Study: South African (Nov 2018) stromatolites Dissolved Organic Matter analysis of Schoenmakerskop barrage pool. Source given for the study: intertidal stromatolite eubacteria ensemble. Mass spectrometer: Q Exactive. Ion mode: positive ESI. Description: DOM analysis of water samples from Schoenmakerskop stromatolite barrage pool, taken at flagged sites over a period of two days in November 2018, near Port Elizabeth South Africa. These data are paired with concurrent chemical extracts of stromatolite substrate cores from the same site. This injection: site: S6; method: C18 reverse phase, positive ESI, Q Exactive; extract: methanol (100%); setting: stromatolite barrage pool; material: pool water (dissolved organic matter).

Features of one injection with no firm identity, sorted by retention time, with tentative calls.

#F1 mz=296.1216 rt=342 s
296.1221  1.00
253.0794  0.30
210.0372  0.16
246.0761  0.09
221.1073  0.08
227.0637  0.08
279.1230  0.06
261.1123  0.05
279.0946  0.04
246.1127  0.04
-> [M+H]+ of C17H17N3S, probably c1ccc2c(c1)N=C(N1CCNCC1)c1ccccc1S2. Confidence 0.78.
Peaks:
- 210.0372 = C13H8NS+ (piece *C1=Nc2ccccc2Sc2ccccc21)
- 221.1073 = C15H13N2+
- 227.0637 = C13H11N2S+
- 253.0794 = C15H13N2S+
- 279.0946 = C17H15N2S+
- 296.1221 = C17H18N3S+ precursor
Ranked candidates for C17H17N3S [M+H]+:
- c1ccc2c(c1)N=C(N1CCNCC1)c1ccccc1S2 (78%)
- none of these (22%)

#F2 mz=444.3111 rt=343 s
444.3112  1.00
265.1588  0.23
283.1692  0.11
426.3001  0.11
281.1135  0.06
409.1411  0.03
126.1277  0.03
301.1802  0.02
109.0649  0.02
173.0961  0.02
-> Ion C27H42NO4+, likely [M+H]+ of C27H41NO4; structure open.

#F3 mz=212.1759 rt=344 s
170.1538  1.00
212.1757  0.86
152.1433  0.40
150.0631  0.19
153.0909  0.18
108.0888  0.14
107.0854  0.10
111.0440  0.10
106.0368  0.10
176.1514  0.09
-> Tentative composition C11H22N3O+. Confidence 0.77.
Peaks:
- 107.0854 = C8H11+
- 152.1433 = C10H18N+
- 170.1538 = C10H20NO+
- 212.1757 = C11H22N3O+ precursor

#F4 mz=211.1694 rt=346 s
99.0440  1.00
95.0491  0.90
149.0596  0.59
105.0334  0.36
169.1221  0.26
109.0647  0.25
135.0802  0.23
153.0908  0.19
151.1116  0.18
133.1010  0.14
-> Ion C13H23O2+, likely [M+H]+ of C13H22O2; structure open. Confidence 0.87.
Peaks:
- 95.0491 = C6H7O+
- 99.0440 = C5H7O2+
- 109.0647 = C7H9O+
- 133.1010 = C10H13+
- 151.1116 = C10H15O+
- 153.0908 = C9H13O2+
- 169.1221 = C10H17O2+

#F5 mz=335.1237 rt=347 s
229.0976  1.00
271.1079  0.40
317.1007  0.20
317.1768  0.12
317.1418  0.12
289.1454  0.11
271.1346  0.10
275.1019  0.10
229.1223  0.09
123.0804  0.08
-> Losses from the precursor: CH2O2 + H2O to 271.1079. Formula candidates: C16H19N2O6+ (63% of fragment height).

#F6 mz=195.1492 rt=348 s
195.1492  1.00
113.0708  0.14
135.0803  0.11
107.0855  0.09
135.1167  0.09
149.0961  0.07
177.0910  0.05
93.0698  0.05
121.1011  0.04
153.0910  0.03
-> Tentative composition C11H19N2O+. Confidence 0.82.
Peaks:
- 93.0698 = C7H9+
- 107.0855 = C8H11+
- 113.0708 = C5H9N2O+
- 135.1167 = C10H15+
- 149.0961 = C10H13O+
- 195.1492 = C11H19N2O+ precursor

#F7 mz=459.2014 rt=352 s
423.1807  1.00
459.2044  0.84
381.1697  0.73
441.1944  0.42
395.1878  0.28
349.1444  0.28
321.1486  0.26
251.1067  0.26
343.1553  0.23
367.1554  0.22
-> Losses from the precursor: 2 H2O to 423.1807.

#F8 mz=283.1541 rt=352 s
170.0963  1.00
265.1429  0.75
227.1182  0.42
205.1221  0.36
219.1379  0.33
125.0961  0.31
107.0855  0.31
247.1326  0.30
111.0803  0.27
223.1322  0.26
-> Losses from the precursor: H2O to 265.1429, 2 H2O to 247.1326, C2H4O2 to 223.1322, CH2O2 + H2O to 219.1379. By mass alone: 170.0963 C12H12N+, 125.0961 C8H13O+, 111.0803 C7H11O+, 107.0855 C8H11+.

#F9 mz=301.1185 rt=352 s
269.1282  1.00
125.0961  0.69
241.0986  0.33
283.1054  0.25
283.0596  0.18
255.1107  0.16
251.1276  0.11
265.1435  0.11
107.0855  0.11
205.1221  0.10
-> Ion formula C16H17N2O4+; adduct and structure open.

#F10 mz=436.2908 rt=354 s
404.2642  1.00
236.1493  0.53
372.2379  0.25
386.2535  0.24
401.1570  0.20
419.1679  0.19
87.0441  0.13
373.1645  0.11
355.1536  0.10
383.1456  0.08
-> Losses from the precursor: CH4O to 404.2642. By mass alone: 87.0441 C4H7O2+. Formula candidates: C21H42NO8+ (62% of fragment height).

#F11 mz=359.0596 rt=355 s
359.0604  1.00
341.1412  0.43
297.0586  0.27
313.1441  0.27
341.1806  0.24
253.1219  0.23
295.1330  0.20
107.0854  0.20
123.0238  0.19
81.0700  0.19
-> Tentative composition C18H13ClFN2O3+. This scan alone may not settle the call.

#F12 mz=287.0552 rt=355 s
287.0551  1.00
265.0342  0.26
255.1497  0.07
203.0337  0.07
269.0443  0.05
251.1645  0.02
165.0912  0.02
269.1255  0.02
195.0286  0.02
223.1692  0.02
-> Losses from the precursor: H2O to 269.0443.

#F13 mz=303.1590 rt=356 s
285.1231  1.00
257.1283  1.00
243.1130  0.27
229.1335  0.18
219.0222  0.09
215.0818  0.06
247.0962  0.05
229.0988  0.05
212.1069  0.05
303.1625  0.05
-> Reads as metal adduct ion. Confidence 0.69.

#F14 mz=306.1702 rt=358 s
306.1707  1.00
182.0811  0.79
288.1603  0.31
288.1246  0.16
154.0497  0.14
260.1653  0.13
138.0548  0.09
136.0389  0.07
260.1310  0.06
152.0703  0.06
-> Ion C17H24NO4+, likely [M+H]+ of C17H23NO4; structure open. Confidence 0.82.
Peaks:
- 136.0389 = C7H6NO2+
- 138.0548 = C7H8NO2+
- 152.0703 = C8H10NO2+
- 154.0497 = C7H8NO3+
- 182.0811 = C9H12NO3+
- 260.1653 = C16H22NO2+
- 288.1603 = C17H22NO3+
- 306.1707 = C17H24NO4+ precursor

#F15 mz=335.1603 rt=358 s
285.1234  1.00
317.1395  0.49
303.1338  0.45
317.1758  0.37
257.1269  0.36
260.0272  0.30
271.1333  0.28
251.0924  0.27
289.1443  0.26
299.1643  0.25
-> Ion C17H23N2O5+, likely [M+H]+ of C17H22N2O5; structure open. This scan alone may not settle the call. Confidence 0.86.
Peaks:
- 285.1234 = C16H17N2O3+
- 303.1338 = C16H19N2O4+

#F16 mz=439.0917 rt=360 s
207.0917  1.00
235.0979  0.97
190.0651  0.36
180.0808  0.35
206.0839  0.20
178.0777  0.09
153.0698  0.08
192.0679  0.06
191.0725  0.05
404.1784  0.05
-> Formula candidates: C17H19N4O8S+ (89% of fragment height). The first would be C17H18N4O8S as [M+H]+.

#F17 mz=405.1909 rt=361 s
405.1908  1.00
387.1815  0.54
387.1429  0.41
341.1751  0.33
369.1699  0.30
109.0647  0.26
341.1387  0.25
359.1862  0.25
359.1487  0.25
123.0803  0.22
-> Ion C22H29O7+, likely [M+H]+ of C22H28O7; structure open. Confidence 0.84.
Peaks:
- 109.0647 = C7H9O+
- 341.1387 = C20H21O5+
- 341.1751 = C21H25O4+
- 359.1487 = C20H23O6+
- 359.1862 = C21H27O5+
- 369.1699 = C22H25O5+
- 405.1908 = C22H29O7+ precursor

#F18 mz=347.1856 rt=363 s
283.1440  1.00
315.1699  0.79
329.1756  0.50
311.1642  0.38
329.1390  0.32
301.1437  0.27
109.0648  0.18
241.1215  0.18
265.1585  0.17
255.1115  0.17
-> Losses from the precursor: H2O to 329.1756, 2 H2O to 311.1642, C2H6O to 301.1437. By mass alone: 109.0648 C7H9O+.

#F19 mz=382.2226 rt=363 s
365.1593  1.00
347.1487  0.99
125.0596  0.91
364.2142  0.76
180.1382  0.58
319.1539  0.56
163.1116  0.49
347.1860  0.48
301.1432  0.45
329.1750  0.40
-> Ion formula C20H32NO6+; adduct and structure open. Confidence 0.96.
Peaks:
- 125.0596 = C7H9O2+
- 163.1116 = C11H15O+
- 180.1382 = C11H18NO+
- 301.1432 = C18H21O4+
- 319.1539 = C18H23O5+
- 329.1750 = C20H25O4+
- 347.1860 = C20H27O5+

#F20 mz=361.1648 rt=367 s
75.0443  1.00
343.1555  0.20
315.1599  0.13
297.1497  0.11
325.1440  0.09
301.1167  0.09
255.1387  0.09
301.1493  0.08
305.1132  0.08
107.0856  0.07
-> Losses from the precursor: CH2O2 to 315.1599, CH2O2 + H2O to 297.1497. By mass alone: 107.0856 C8H11+, 75.0443 C3H7O2+.

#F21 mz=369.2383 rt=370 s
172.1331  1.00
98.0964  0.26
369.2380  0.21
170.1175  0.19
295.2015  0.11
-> Likely Perindopril, CCCC(NC(C)C(=O)N1C(C(=O)O)CC2CCCCC21)C(=O)OCC or a close isomer (C19H32N2O5, [M+H]+). Likely class: Carboxylic acids and derivatives. Confidence 0.73.
Peaks:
- 98.0964 = C6H12N+
- 170.1175 = C9H16NO2+
- 172.1331 = C9H18NO2+
- 295.2015 = C16H27N2O3+
- 369.2380 = C19H33N2O5+ precursor
Ranked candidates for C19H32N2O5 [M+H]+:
- Perindopril, CCCC(NC(C)C(=O)N1C(C(=O)O)CC2CCCCC21)C(=O)OCC (73%)
- CCCC(N)(C(=O)OCC)C(C)C(=O)N1C(C(=O)O)CC2CCCCC21 (8%)
- CCCC(C(=O)OCC)N(C(=O)C1CC2CCCCC2N1)C(C)C(=O)O (5%)
- CCCC(NC(C)C(=O)OC(=O)C1CC2CCCCC2N1)C(=O)OCC (4%)
- none of these (10%)

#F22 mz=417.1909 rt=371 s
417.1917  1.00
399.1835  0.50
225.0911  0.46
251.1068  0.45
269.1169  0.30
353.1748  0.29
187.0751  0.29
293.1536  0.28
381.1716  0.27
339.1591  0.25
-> Ion formula C23H29O7+; adduct and structure open. Confidence 1.00.
Peaks:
- 187.0751 = C12H11O2+
- 225.0911 = C15H13O2+
- 251.1068 = C17H15O2+
- 269.1169 = C17H17O3+
- 293.1536 = C20H21O2+
- 339.1591 = C21H23O4+
- 353.1748 = C22H25O4+
- 417.1917 = C23H29O7+ precursor

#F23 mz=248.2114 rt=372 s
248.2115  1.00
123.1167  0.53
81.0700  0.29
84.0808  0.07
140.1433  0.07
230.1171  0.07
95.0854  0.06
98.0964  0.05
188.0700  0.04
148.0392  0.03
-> Ion C15H26N3+, likely [M+H]+ of C15H25N3; structure open. Confidence 0.82.
Peaks:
- 81.0700 = C6H9+
- 84.0808 = C5H10N+
- 95.0854 = C7H11+
- 98.0964 = C6H12N+
- 123.1167 = C9H15+
- 140.1433 = C9H18N+
- 248.2115 = C15H26N3+ precursor

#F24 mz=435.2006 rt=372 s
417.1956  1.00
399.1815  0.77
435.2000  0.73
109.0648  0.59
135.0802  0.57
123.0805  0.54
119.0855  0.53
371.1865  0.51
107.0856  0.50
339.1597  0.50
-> Tentative composition C23H31O8+. This scan alone may not settle the call. Confidence 0.79.
Peaks:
- 107.0856 = C8H11+
- 109.0648 = C7H9O+
- 119.0855 = C9H11+
- 339.1597 = C21H23O4+
- 435.2000 = C23H31O8+ precursor

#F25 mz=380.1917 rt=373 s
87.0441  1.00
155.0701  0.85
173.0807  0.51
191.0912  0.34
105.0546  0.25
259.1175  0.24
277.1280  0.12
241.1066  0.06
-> [M+NH4]+ of C16H26O9, probably CC(O)CC(=O)OC(C)CC(=O)OC(C)CC(=O)OC(C)CC(=O)O. Likely class: Carboxylic acids and derivatives. Confidence 0.71.
Peaks:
- 87.0441 = C4H7O2+
- 105.0546 = C4H9O3+
- 155.0701 = C8H11O3+
- 173.0807 = C8H13O4+
- 191.0912 = C8H15O5+
- 259.1175 = C12H19O6+
- 277.1280 = C12H21O7+
Ranked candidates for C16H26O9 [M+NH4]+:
- CC(O)CC(=O)OC(C)CC(=O)OC(C)CC(=O)OC(C)CC(=O)O (71%)
- none of these (29%)

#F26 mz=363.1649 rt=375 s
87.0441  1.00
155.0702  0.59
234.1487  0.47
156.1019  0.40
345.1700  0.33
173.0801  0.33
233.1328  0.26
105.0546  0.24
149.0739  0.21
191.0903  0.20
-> Ion C16H27O9+, likely [M+H]+ of C16H26O9; structure open.

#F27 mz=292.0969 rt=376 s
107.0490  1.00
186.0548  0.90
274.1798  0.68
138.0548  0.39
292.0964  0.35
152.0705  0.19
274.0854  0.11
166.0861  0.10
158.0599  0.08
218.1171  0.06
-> Ion C18H14NO3+, likely [M+H]+ of C18H13NO3; structure open. Confidence 0.75.
Peaks:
- 107.0490 = C7H7O+
- 138.0548 = C7H8NO2+
- 158.0599 = C10H8NO+
- 186.0548 = C11H8NO2+
- 274.0854 = C18H12NO2+
- 292.0964 = C18H14NO3+ precursor

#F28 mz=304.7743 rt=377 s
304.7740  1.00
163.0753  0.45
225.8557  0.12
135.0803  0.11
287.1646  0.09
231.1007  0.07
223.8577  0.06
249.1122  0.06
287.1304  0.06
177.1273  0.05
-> Unknown.

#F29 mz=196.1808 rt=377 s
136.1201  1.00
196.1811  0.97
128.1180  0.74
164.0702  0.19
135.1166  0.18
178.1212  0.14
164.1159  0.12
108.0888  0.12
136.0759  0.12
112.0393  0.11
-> Losses from the precursor: C5H8 to 128.1180. By mass alone: 135.1166 C10H15+, 128.1180 C6H14N3+.

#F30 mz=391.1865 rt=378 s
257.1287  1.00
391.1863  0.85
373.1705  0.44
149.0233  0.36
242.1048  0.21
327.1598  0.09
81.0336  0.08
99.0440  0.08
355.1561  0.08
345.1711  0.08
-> Tentative composition C20H27N2O6+. Confidence 0.61.
Peaks:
- 81.0336 = C5H5O+
- 99.0440 = C5H7O2+
- 149.0233 = C8H5O3+
- 242.1048 = C14H14N2O2+•
- 257.1287 = C15H17N2O2+
- 391.1863 = C20H27N2O6+ precursor

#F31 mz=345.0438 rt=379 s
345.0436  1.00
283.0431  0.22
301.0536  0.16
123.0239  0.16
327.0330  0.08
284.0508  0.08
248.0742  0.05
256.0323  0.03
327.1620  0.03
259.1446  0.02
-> Ion C17H11ClFN2O3+, likely [M+H]+ of C17H10ClFN2O3; structure open. Confidence 0.74.
Peaks:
- 123.0239 = C7H4FO+
- 248.0742 = C16H9FN2+•
- 256.0323 = C15H8ClFN+
- 283.0431 = C16H9ClFN2+
- 284.0508 = C16H10ClFN2+•
- 301.0536 = C16H11ClFN2O+
- 327.0330 = C17H9ClFN2O2+
- 345.0436 = C17H11ClFN2O3+ precursor
Ranked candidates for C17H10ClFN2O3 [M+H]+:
- O=C(c1ccccc1F)c1cc(Cl)ccc1-n1cncc1C(=O)O (in silico) (6%)
- O=C(c1ccccc1F)c1cc(Cl)ccc1-n1ccnc1C(=O)O (in silico) (5%)
- none of these (89%)

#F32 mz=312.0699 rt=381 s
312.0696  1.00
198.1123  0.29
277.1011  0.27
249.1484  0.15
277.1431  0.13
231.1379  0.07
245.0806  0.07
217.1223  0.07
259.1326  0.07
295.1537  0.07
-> Tentative composition C17H12ClFN3+.

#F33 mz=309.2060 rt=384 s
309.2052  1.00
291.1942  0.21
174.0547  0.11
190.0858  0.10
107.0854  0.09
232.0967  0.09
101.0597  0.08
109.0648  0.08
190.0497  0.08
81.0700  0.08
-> Ion formula C18H29O4+; adduct and structure open. Confidence 0.95.
Peaks:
- 81.0700 = C6H9+
- 101.0597 = C5H9O2+
- 107.0854 = C8H11+
- 109.0648 = C7H9O+
- 309.2052 = C18H29O4+ precursor

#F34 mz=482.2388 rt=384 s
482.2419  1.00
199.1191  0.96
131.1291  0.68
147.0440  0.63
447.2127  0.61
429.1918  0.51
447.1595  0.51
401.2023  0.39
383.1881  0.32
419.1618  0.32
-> By mass alone: 131.1291 C5H15N4+.
